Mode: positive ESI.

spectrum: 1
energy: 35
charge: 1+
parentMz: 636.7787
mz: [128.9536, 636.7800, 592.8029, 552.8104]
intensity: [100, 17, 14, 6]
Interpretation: Reads as inorganic or metal-containing ion. (p = 0.80). Retention time: 24.2 min.

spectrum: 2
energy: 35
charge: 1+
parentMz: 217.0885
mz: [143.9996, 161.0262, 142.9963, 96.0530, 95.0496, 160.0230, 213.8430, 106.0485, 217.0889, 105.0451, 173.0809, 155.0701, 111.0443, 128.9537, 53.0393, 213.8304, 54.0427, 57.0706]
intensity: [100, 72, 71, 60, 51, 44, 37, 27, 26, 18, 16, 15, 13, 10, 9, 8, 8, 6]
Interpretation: Likely magnesium adduct ion: MgC4H16N3O4Na+. (p = 0.55). Retention time: 24.3 min.

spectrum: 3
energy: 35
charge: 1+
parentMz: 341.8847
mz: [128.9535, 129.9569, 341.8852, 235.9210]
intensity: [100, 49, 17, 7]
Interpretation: Reads as inorganic or metal-containing ion. (p = 0.80). Retention time: 24.3 min.

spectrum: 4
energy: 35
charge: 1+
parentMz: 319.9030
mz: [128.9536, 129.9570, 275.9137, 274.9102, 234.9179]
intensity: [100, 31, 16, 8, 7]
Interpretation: Reads as inorganic or metal-containing ion. (p = 0.80). Retention time: 24.3 min.

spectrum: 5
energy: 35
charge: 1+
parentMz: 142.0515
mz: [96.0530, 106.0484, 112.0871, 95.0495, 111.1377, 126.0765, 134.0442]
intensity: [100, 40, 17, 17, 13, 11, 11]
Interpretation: Fragments with one fitting formula: 95.0495 C6H7O+. No formula scored well. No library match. Retention time: 24.3 min.

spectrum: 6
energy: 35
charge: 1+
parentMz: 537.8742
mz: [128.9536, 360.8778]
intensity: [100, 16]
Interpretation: Reads as inorganic or metal-containing ion. (p = 0.80). Retention time: 24.4 min.

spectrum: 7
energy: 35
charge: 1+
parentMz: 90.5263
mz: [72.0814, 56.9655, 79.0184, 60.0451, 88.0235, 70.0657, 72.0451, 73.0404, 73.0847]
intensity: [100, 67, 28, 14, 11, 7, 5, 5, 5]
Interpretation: No formula scored well. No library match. Retention time: 24.5 min.

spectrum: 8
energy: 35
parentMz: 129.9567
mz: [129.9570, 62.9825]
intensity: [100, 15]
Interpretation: Reads as inorganic or metal-containing ion. (p = 0.65). Retention time: 24.5 min.

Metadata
Instrument: Q Exactive
Preparation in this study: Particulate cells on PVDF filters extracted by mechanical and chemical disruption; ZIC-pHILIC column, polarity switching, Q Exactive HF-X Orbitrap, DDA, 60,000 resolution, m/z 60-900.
Material: marine particulate matter on filter
Setting: Puget Sound seawater, 8 m depth, summer
Method: HILIC positive mode DDA
Treatment: 13C7,15N-labelled homarine
Time: 96 hours
Latitude and longitude as deposited: 48.15 N, 123.01 W
Dose: 90 nM
Dataset: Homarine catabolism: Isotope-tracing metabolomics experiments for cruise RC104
